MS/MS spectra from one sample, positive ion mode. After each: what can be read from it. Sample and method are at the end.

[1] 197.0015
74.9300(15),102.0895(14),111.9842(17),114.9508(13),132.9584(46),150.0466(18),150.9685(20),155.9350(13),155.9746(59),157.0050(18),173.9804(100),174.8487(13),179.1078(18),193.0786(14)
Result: Ion formula probably C7H5N2O3S+. A better scan would help confirm this. Some main peaks are unassigned, so the spectrum may be mixed. Eluted at 4.5 min.

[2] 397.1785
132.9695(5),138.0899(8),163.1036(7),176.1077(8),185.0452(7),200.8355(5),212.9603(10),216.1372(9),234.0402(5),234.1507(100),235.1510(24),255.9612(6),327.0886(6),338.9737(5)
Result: Ion formula probably C19H29N2O5S+. Likely class: Carboxylic acids and derivatives. A better scan would help confirm this. Confidence 0.79. Eluted at 4.9 min.
Peaks:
  235.1510: C15H23S+
  234.1507: C11H24NO2S+
  234.0402: C11H8NO5+
  216.1372: C14H18NO+
  185.0452: C8H9O5+
  176.1077: C11H14NO+
  138.0899: C8H12NO+
  132.9695: C2HN2O3S+

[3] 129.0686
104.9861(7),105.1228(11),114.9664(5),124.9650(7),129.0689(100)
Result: Ion formula probably C10H9+. May be an in-source fragment. Eluted at 5.3 min.

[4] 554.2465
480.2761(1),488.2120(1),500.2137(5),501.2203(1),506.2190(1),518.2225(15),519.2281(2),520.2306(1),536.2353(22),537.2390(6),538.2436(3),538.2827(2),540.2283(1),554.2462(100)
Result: Precursor loses H2O to 536.2353, 2 H2O to 518.2225, 3 H2O to 500.2137. Candidate ion formulas, none certain: C27H35F3N3O6+ 0.11. Eluted at 5.5 min.

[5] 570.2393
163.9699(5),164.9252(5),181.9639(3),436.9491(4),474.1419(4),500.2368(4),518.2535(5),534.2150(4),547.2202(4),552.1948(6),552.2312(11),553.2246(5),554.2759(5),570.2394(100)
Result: Precursor loses H2O to 552.2312, 2 H2O to 534.2150. Eluted at 5.6 min.

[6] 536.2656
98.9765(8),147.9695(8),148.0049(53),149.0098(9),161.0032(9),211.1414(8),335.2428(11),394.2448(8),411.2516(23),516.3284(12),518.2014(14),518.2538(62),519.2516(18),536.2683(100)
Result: Ion formula probably C26H43NNaO7S+. Likely class: Steroids and steroid derivatives. Confidence 0.82. Eluted at 5.7 min.
Peaks:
  536.2683: C26H43NNaO7S+ precursor
  518.2538: C26H41NNaO6S+ (loss of H2O)
  335.2428: C17H35O6+
  161.0032: C7H6NaOS+
  147.9695: C3H2NO4S+

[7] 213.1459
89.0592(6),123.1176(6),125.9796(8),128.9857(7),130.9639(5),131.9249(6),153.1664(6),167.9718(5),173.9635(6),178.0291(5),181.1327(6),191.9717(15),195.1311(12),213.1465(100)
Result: Not annotated. Eluted at 5.7 min.

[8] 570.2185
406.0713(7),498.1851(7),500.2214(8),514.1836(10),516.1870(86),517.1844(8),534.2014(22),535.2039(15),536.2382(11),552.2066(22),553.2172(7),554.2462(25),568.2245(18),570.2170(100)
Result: Precursor loses H2O to 552.2066, 3 H2O to 516.1870. Eluted at 6.0 min.

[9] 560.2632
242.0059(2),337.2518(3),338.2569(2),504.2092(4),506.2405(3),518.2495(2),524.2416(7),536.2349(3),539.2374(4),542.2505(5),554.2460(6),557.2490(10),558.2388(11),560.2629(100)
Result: Precursor loses H2O to 542.2505, 2 H2O to 524.2416, C2H2O to 518.2495. Eluted at 6.0 min.

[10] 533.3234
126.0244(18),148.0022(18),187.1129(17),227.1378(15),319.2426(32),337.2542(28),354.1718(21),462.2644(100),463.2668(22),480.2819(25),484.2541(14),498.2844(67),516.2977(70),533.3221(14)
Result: Tentatively Taurocholic acid, CC(CCC(=O)NCCS(=O)(=O)O)C1CCC2C3C(O)CC4CC(O)CCC4(C)C3CC(O)C12C or a related isomer (C26H45NO7S, [M+NH4]+). Likely class: Steroids and steroid derivatives. Confidence 0.59. Eluted at 6.0 min.
Peaks:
  533.3221: C26H49N2O7S+ precursor
  516.2977: C26H46NO7S+ (loss of NH3)
  498.2844: C26H44NO6S+ (loss of H2O + NH3)
  462.2644: C26H40NO4S+ (loss of H9NO3)
  227.1378: C11H19N2O3+
  187.1129: C13H15O+

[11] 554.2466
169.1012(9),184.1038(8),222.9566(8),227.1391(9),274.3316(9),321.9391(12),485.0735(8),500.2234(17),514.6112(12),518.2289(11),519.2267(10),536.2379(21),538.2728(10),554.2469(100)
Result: Precursor loses H2O to 536.2379. Eluted at 6.0 min.

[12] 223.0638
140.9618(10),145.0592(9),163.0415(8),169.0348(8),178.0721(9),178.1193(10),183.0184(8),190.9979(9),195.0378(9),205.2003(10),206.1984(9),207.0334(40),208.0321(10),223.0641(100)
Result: Precursor loses C2H4O2 to 163.0415. Eluted at 6.5 min.

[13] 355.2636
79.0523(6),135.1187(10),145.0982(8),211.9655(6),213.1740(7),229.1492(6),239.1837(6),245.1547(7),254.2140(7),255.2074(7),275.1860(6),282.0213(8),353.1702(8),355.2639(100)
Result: Ion formula probably C24H35O2+. Eluted at 6.8 min.

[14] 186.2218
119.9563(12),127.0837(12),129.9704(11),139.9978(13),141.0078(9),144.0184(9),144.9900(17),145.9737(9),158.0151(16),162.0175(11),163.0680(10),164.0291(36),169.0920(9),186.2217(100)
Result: Ion formula probably C12H28N+. Some main peaks are unassigned, so the spectrum may be mixed. Eluted at 6.9 min.

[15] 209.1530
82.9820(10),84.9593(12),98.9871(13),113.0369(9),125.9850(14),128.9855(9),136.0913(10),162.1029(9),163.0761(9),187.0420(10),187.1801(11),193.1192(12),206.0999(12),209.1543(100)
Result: Ion formula probably C13H21O2+. This spectrum alone may not be enough to confirm it. Eluted at 7.0 min.

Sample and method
Acquired on: maXis
Run type: pooled QC
Data set: CalTech murine model autism study
MassIVE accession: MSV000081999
